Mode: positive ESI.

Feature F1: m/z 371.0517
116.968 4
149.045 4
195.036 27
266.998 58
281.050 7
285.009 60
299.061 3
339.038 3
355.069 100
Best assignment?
Reads as siloxane background ion. (p = 0.95). Observed at 24.9 min.

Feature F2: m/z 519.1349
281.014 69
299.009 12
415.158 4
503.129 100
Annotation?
Reads as siloxane background ion. This scan alone may not settle the call. (p = 0.93). Observed at 25.0 min.

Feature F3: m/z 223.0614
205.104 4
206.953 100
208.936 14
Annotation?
Reads as siloxane background ion. This scan alone may not settle the call. (p = 0.93). Observed at 25.1 min.

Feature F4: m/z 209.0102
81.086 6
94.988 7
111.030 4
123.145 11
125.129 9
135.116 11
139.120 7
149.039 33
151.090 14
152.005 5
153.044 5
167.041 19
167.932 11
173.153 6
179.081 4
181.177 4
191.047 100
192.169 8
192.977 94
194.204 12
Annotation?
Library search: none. No formula scored well. Observed at 25.2 min.

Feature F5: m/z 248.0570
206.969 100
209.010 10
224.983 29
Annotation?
Reads as siloxane background ion. This scan alone may not settle the call. (p = 0.93). Observed at 25.5 min.

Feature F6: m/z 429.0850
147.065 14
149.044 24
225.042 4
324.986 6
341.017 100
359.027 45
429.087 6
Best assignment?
Reads as siloxane background ion. (p = 0.95). Observed at 25.5 min.

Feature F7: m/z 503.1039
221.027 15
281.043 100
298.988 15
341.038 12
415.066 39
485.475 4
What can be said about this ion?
Reads as siloxane background ion. (p = 0.95). Observed at 25.5 min.

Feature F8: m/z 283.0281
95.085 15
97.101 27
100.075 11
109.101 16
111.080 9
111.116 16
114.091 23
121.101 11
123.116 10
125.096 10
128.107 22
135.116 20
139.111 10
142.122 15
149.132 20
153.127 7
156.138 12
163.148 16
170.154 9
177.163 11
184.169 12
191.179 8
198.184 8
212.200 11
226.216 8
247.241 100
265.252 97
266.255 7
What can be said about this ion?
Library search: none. No formula scored well. Observed at 25.7 min.

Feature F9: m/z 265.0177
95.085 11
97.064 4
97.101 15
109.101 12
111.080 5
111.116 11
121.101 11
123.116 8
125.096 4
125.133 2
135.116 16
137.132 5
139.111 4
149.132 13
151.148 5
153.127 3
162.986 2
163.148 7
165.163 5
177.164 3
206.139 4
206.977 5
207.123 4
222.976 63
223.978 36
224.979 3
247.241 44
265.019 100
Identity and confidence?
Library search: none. No formula scored well. Observed at 25.8 min.

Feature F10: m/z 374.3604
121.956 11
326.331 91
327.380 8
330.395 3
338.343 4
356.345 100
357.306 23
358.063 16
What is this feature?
Best ion formula, uncertain: C22H48NO3+. This scan alone may not settle the call. Observed at 26.1 min.

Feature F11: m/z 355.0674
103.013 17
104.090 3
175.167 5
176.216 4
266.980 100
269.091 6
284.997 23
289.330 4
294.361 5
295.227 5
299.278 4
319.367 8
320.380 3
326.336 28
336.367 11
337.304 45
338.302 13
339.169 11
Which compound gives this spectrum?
Reads as siloxane background ion. This scan alone may not settle the call. (p = 0.93). Observed at 26.5 min.

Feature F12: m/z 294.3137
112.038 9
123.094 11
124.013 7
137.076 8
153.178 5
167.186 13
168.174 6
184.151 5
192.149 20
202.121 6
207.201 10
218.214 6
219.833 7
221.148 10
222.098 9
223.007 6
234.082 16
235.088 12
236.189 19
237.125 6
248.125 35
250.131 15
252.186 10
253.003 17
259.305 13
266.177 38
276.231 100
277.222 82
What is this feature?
Best ion formula, uncertain: C20H40N+. This ion alone may not settle the call. Observed at 26.7 min.

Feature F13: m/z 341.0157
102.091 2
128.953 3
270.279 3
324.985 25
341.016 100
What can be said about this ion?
Reads as inorganic or metal-containing ion. This scan alone may not settle the call. (p = 0.78). Observed at 27.4 min.

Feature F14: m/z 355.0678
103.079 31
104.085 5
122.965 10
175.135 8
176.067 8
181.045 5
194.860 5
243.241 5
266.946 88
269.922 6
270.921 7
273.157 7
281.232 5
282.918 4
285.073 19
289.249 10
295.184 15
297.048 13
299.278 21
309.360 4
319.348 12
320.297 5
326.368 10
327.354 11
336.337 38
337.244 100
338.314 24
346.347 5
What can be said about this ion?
Reads as siloxane background ion. This scan alone may not settle the call. (p = 0.93). Observed at 27.5 min.

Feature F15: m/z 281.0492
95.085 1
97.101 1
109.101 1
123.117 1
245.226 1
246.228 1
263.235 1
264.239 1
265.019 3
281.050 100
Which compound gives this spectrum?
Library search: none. No formula scored well. By mass alone: 95.085 C7H11+. Observed at 27.7 min.

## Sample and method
Organism or sample type: Homo sapiens
Acquired on: LTQ Orbitrap Velos
Method: lipidomics, positive mode
Time: 0 hours
Material: Calu-3 2B4 cells
Treatment: MERS-CoV expressing RFP infection
Title: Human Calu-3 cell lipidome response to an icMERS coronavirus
